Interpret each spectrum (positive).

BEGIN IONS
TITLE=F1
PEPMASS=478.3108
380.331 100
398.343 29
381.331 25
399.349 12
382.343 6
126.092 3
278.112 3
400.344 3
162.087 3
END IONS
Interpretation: Peaks explained: 398.343 C27H44NO+, 382.343 C27H44N+, 380.331 C27H42N+. Ion C27H45NO4P+, likely [M+H]+ of C27H44NO4P; structure open. Estimated probability 0.72. Retention time: 4.8 min.
Possible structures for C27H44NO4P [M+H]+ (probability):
  CC1CCC2C(C)C3C(CC4C5CC=C6CC(OP(=O)(O)O)CCC6(C)C5CCC43C)N2C1 (in silico), p=0.10
  CC1CCC2C(C)C3CCC4C(CC5C4CC=C4CC(OP(=O)(O)O)CCC45C)C3CN2C1 (in silico), p=0.04
  something else, p=0.86

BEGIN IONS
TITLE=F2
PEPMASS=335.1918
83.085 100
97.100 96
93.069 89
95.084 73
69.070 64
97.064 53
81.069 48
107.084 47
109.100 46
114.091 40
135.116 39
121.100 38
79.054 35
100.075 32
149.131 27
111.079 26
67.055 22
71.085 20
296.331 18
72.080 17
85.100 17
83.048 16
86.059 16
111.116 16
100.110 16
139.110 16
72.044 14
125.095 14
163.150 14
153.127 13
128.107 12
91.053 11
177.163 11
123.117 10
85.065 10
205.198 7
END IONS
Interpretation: Tentative composition C13H27N4O6+. The call may need more than this one scan. Estimated probability 0.53. Retention time: 9.9 min.

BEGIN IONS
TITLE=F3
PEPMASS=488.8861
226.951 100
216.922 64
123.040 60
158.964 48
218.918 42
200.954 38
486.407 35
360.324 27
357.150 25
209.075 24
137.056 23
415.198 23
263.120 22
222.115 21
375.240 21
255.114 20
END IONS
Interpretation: Reads as inorganic or metal-containing ion. A better scan would help confirm this. Estimated probability 0.67. Retention time: 10.0 min.

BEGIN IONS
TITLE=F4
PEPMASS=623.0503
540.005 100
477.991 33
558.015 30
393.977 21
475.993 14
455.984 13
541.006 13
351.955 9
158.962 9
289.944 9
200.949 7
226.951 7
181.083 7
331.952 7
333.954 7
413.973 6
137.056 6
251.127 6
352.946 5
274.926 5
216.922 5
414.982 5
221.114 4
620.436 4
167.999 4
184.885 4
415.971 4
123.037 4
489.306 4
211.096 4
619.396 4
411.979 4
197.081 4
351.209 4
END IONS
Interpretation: Reads as inorganic or metal-containing ion. A better scan would help confirm this. Estimated probability 0.77. Retention time: 10.1 min.

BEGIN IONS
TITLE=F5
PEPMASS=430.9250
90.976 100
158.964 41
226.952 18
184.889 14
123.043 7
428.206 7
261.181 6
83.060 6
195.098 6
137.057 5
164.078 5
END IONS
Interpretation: Reads as inorganic or metal-containing ion. Estimated probability 0.80. Retention time: 10.5 min.

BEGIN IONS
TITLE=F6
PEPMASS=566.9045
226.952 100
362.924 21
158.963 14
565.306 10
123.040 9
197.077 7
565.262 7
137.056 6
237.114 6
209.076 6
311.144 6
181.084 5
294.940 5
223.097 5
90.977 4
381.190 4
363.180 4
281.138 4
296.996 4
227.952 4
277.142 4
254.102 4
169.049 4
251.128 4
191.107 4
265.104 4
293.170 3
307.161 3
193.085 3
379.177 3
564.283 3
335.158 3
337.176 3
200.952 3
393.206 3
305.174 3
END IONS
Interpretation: Reads as inorganic or metal-containing ion. A better scan would help confirm this. Estimated probability 0.66. Retention time: 10.8 min.

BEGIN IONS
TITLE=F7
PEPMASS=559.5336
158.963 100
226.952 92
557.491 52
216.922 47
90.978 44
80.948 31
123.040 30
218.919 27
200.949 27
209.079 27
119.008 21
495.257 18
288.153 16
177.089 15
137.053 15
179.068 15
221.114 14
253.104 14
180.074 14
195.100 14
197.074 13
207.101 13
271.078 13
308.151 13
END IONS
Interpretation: Reads as inorganic or metal-containing ion. A better scan would help confirm this. Estimated probability 0.78. Retention time: 10.9 min.

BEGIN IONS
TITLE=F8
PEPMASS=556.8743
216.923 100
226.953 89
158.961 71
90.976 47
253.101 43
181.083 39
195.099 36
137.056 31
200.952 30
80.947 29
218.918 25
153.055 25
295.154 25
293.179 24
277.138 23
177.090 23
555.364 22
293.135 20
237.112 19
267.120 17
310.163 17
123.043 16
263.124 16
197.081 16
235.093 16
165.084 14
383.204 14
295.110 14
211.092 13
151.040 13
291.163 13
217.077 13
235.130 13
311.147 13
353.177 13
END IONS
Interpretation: Reads as inorganic or metal-containing ion. A better scan would help confirm this. Estimated probability 0.73. Retention time: 10.9 min.

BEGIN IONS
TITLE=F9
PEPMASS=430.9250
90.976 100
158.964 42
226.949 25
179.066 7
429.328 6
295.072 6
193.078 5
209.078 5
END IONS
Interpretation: Reads as inorganic or metal-containing ion. Estimated probability 0.80. Retention time: 11.0 min.

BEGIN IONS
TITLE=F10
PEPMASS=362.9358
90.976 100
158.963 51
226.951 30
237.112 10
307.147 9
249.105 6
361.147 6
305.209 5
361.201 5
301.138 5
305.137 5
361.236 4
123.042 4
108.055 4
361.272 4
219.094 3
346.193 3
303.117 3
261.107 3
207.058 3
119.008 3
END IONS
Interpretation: Reads as inorganic or metal-containing ion. Estimated probability 0.80. Retention time: 11.2 min.

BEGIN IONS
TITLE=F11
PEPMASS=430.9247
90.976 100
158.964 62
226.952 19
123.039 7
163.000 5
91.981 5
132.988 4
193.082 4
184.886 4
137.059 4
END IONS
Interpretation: Reads as inorganic or metal-containing ion. Estimated probability 0.80. Retention time: 11.6 min.

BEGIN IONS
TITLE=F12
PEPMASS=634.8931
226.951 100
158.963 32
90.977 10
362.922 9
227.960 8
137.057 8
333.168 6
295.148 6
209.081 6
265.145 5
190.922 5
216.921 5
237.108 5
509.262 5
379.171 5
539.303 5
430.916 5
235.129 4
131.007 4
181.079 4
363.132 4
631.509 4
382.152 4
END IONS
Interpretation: Reads as inorganic or metal-containing ion. Estimated probability 0.80. Retention time: 11.6 min.

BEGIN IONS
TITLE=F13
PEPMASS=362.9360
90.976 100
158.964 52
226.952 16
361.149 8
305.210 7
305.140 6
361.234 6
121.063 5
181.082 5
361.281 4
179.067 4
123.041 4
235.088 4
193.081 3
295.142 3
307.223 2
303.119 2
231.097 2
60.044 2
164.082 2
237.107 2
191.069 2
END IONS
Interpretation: Probably not a sample metabolite as such: salt cluster ion, C2H9O10SNa6+. Estimated probability 0.97. Retention time: 11.7 min.

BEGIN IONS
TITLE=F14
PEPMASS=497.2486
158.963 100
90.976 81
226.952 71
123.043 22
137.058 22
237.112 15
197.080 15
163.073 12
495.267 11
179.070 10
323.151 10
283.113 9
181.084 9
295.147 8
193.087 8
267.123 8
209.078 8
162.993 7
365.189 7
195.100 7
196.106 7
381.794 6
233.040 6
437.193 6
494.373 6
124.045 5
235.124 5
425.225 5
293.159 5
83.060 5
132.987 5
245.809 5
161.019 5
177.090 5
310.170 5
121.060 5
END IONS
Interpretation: Probably not a sample metabolite as such: magnesium adduct ion, MgC18H39N3O11+. Estimated probability 0.54. Retention time: 11.8 min.

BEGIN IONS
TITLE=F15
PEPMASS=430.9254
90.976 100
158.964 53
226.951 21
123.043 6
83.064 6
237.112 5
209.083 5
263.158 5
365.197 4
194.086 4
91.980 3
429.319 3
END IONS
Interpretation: Reads as inorganic or metal-containing ion. Estimated probability 0.80. Retention time: 12.1 min.

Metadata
Organism or sample type: Homo sapiens
MS platform: maXis
Preparation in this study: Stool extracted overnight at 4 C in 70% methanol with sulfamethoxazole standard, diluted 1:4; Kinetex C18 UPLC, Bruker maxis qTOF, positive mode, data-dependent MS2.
Clinical group: Crohn's disease
Material: feces
Dataset: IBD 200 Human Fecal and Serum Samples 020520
